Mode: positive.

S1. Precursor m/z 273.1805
over 25%:
273.1803 [precursor]
5 to 25%:
202.0603, 219.1484 [C13H19N2O+ (loss of 3 H2O)], 237.1594 [C13H21N2O2+ (loss of 2 H2O)], 246.0499, 255.1698 [C13H23N2O3+ (loss of H2O)]
up to 5%:
61.0123, 81.0335 [C5H5O+], 81.0446 [C4H5N2+], 133.1016 [C10H13+], 146.8220, 147.1169 [C11H15+], 150.1281 [C10H16N+], 164.1433 [C11H18N+], 182.1538 [C11H20NO+ (loss of C2H5NO3)], 193.1212 [C12H17O2+ (loss of CH8N2O2)], 194.1160, 209.1071, 210.1487 [C12H20NO2+ (loss of CH5NO2)], 211.1326 [C12H19O3+ (loss of CH6N2O)], 255.1126
ID: Tentative composition C13H25N2O4+. Retention time: 146 s.

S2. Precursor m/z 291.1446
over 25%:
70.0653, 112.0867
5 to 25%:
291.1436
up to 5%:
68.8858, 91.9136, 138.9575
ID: Tentative formulas, best first: C14H19N4O3+ (score 0.74, explains 80%). If right, neutral C14H18N4O3, [M+H]+. Under C14H19N4O3+: fragments: 112.0867 C5H10N3+, 70.0653 C4H8N+. Retention time: 141 s.

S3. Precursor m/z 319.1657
over 25%:
319.1648 [precursor]
5 to 25%:
219.1132 [C12H15N2O2+]
up to 5%:
84.0807 [C5H10N+]
ID: Tentative composition C17H23N2O4+. This ion alone may not settle the call. Retention time: 136 s.

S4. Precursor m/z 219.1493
over 25%:
131.0490 [C9H7O+ (loss of C4H12N2)], 202.1225 [C13H16NO+ (loss of NH3)]
5 to 25%:
72.0809 [C4H10N+], 219.1505 [precursor]
up to 5%:
84.9600, 103.0547, 163.0759
ID: [M+H]+ of C13H18N2O; best candidate, uncertain: Cinnamoyl putrescin, NCCCCNC(=O)C=Cc1ccccc1. Class: Cinnamic acids and derivatives. Retention time: 154 s.
Chance of each structure for C13H18N2O [M+H]+: Cinnamoyl putrescin, NCCCCNC(=O)C=Cc1ccccc1 67%; something else 33%

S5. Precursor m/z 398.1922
over 25%:
352.1869 [C15H31NO6P+ (loss of CH2O2)], 398.1917 [precursor]
5 to 25%:
110.0711, 292.7611, 316.1656 [C15H27NO4P+ (loss of CH6O4)], 334.1744, 353.1877, 358.7040
up to 5%:
95.9770
ID: Tentatively the lipid LPC 8:1;O (C16H32NO8P, [M+H]+). This scan alone may not settle the call. Retention time: 133 s.

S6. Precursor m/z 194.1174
over 25%:
135.0438 [C8H7O2+ (loss of C3H9N)], 194.1173 [precursor]
5 to 25%:
58.0655 [C3H8N+]
up to 5%:
107.0486, 136.0465, 150.1278
ID: Tentatively (4-carboxyphenyl)methyl-trimethylazanium, C[N+](C)(C)Cc1ccc(C(=O)O)cc1 or a related isomer (C11H16NO2, [M]+). Retention time: 125 s.
Chance of each structure for C11H16NO2 [M]+: (4-carboxyphenyl)methyl-trimethylazanium, C[N+](C)(C)Cc1ccc(C(=O)O)cc1 50%; (3-carboxyphenyl)methyl-trimethylazanium, C[N+](C)(C)Cc1cccc(C(=O)O)c1 6%; something else 44%

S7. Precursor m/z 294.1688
over 25%:
149.0595 [C9H9O2+], 165.0554 [C9H9O3+], 294.1692 [precursor]
5 to 25%:
150.1362, 161.0590 [C10H9O2+], 206.1179 [C12H16NO2+ (loss of C4H8O2)]
ID: Tentative composition C16H24NO4+. Retention time: 142 s.

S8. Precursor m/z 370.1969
over 25%:
324.1912 [C16H26N3O4+ (loss of CH2O2)], 370.1971 [precursor]
5 to 25%:
110.0712 [C5H8N3+], 301.7125, 312.2808
ID: Ion C17H28N3O6+, likely [M+H]+ of C17H27N3O6; structure open. Class: Carboxylic acids and derivatives. This scan alone may not settle the call. Retention time: 127 s.
Chance of each structure for C17H27N3O6 [M+H]+: O=C(O)CCCCCCCCC(O)C(=O)NC(Cc1cnc[nH]1)C(=O)O (in silico) 7%; O=C(O)CCCCCCCC(O)CC(=O)NC(Cc1cnc[nH]1)C(=O)O (in silico) 4%; something else 89%

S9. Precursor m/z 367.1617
over 25%:
281.1490 [C14H21N2O4+ (loss of C2H2N2O2)]
5 to 25%:
147.0915 [C9H11N2+], 350.1353 [C16H20N3O6+ (loss of NH3)]
up to 5%:
93.9511, 130.0857 [C6H12NO2+], 185.9188, 198.8833
ID: Tentative composition C16H23N4O6+. This scan alone may not settle the call. Retention time: 135 s.

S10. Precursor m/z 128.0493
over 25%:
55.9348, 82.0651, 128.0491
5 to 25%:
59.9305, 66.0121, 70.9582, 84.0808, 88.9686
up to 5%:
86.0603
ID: Ion formula C9H6N+; adduct and structure open. This ion alone may not settle the call. Some main peaks are unassigned, so the spectrum may be mixed. Retention time: 138 s.

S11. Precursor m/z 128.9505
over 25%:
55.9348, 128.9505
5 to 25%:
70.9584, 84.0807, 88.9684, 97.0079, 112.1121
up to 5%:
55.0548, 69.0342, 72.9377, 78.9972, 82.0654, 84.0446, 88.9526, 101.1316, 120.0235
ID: Reads as inorganic or metal-containing ion. Retention time: 150 s.

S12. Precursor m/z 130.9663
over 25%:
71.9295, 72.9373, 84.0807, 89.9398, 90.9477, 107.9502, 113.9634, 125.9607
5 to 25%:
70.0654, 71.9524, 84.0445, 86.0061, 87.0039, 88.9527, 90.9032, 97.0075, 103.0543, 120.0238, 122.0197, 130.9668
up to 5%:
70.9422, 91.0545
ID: Reads as inorganic or metal-containing ion. Retention time: 140 s.

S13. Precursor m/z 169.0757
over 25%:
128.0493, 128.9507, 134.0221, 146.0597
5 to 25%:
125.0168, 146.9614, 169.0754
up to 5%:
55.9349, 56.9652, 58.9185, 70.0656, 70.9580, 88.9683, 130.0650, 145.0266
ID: Probably not a sample metabolite as such: calcium adduct ion, CaC5H13N4+. Retention time: 143 s.

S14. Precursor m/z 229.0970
over 25%:
183.0913 [C12H11N2+ (loss of CH2O2)], 229.0970 [precursor]
up to 5%:
86.0964
ID: Ion C13H13N2O2+, likely [M+H]+ of C13H12N2O2; structure open. This scan alone may not settle the call. Retention time: 136 s.

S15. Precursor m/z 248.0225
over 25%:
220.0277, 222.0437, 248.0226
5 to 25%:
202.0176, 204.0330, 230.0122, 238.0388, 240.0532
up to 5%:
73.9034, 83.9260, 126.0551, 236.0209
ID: Probably not a sample metabolite as such: calcium adduct ion, CaC10H10NO4+. Retention time: 143 s.

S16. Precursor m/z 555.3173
over 25%:
100.0754 [C5H10NO+], 555.3156 [precursor]
5 to 25%:
155.1174 [C8H15N2O+], 171.1490 [C9H19N2O+], 197.7688, 252.8407, 303.9503, 537.3071 [C30H41N4O5+ (loss of H2O)]
ID: Tentative composition C30H43N4O6+. This scan alone may not settle the call. Retention time: 148 s.

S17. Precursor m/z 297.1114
over 25%:
123.0440 [C7H7O2+], 137.0596 [C8H9O2+], 297.1111 [precursor]
5 to 25%:
84.0807, 95.9970, 149.0595 [C9H9O2+], 160.0427, 173.0598 [C11H9O2+], 187.0755 [C12H11O2+], 251.9241, 279.1012 [C18H15O3+ (loss of H2O)]
ID: Ion C18H17O4+, likely [M+H]+ of C18H16O4; structure open. Retention time: 145 s.
Chance of each structure for C18H16O4 [M+H]+: 5,6,6a,7-tetrahydrobenzo[a]anthracene-3,4,9,10-tetrol, Oc1cc2c(cc1O)CC1CCc3c(ccc(O)c3O)C1=C2 40%; 5,6,11,12-tetrahydrotetracene-1,4,7,10-tetrol, Oc1ccc(O)c2c1CC1=C(C2)Cc2c(O)ccc(O)c2C1 5%; something else 55%

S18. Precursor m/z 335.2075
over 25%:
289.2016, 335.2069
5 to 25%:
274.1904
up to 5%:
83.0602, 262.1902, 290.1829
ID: Tentative formulas, best first: C17H27N4O3+ (score 0.84, explains 83%). If right, neutral C17H26N4O3, [M+H]+. Under C17H27N4O3+: assigned ions: 289.2016 C16H25N4O+, 274.1904 C16H24N3O+. Neutral losses: CH2O2 to 289.2016. Retention time: 138 s.

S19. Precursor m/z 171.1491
over 25%:
72.0445 [C3H6NO+ (loss of C6H13N)], 89.0709 [C3H9N2O+ (loss of C6H10)], 148.9768, 171.1490 [precursor]
5 to 25%:
83.0855 [C6H11+ (loss of C3H8N2O)], 86.0965 [C5H12N+ (loss of C4H7NO)], 89.9397, 107.9503, 125.9606, 130.9660
up to 5%:
55.0545 [C4H7+], 69.9717, 91.9594, 116.9722
ID: [M+H]+ of C9H18N2O; best candidate, uncertain: 3-Cyclohexyl-1,1-dimethylurea, CN(C)C(=O)NC1CCCCC1. Retention time: 125 s.
Chance of each structure for C9H18N2O [M+H]+: 3-Cyclohexyl-1,1-dimethylurea, CN(C)C(=O)NC1CCCCC1 59%; something else 41%

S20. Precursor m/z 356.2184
over 25%:
110.0715 [C5H8N3+], 253.1373, 268.2030, 356.2174 [precursor]
5 to 25%:
50.9617, 88.0632, 151.0535 [C12H7+], 152.0817 [C7H10N3O+], 305.9981, 310.2113 [C16H28N3O3+ (loss of CH2O2)], 322.1943
ID: [M+H]+ of C17H29N3O5; best candidate, uncertain: N(alpha)-acetyl-N(tele)-(1,4-dihydroxynonan-3-yl)-histidine, CCCCCC(O)C(CCO)n1cnc(CC(NC(C)=O)C(=O)O)c1. Class: Carboxylic acids and derivatives. This scan alone may not settle the call. Retention time: 143 s.
Chance of each structure for C17H29N3O5 [M+H]+: N(alpha)-acetyl-N(tele)-(1,4-dihydroxynonan-3-yl)-histidine, CCCCCC(O)C(CCO)n1cnc(CC(NC(C)=O)C(=O)O)c1 69%; something else 31%

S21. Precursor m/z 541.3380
over 25%:
112.1119 [C7H14N+], 129.1387 [C7H17N2+], 191.0699 [C11H11O3+], 541.3376 [precursor]
5 to 25%:
151.0752 [C9H11O2+], 248.1281 [C14H18NO3+], 377.2568 [C25H33N2O+]
up to 5%:
65.9490, 98.0962 [C6H12N+], 193.8772, 319.2049
ID: Ion C30H45N4O5+, likely [M+H]+ of C30H44N4O5; structure open. Retention time: 154 s.

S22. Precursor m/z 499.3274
over 25%:
112.1118 [C7H14N+], 129.1384 [C7H17N2+], 206.1169 [C12H16NO2+], 499.3266 [precursor]
5 to 25%:
69.9626, 70.0653 [C4H8N+], 84.0810 [C5H10N+], 110.0711 [C5H8N3+], 235.0702 [C11H11N2O4+], 236.1571, 277.1913 [C16H25N2O2+], 395.9123
ID: Ion C28H43N4O4+, likely [M+H]+ of C28H42N4O4; structure open. Class: Phenols. This scan alone may not settle the call. Retention time: 149 s.
Chance of each structure for C28H42N4O4 [M+H]+: O=C(CCc1ccccc1O)NCCCNCCCCNCCCNC(=O)CCc1ccccc1O 14%; NCCCNCCCCN(CCCNC(=O)CCc1ccc(O)cc1)C(=O)CCc1ccc(O)cc1 (in silico) 6%; O=C(CCc1ccc(O)cc1)NCCCNCCCCNCCCNC(=O)CCc1ccc(O)cc1 3%; something else 77%

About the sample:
Species: Mus musculus
Acquired on: Q Exactive
Preparation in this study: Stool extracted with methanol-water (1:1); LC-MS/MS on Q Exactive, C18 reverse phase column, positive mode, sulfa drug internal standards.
Strain: C57BL/6N
Extract: methanol-water (1:1)
Latitude and longitude as deposited: 42.06 N, 87.67 W
Treatment: MV
Time: post stress
Method: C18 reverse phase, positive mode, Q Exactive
Material: stool
Sleep: sleep deprivation
Data set: ONR Primary - Stool
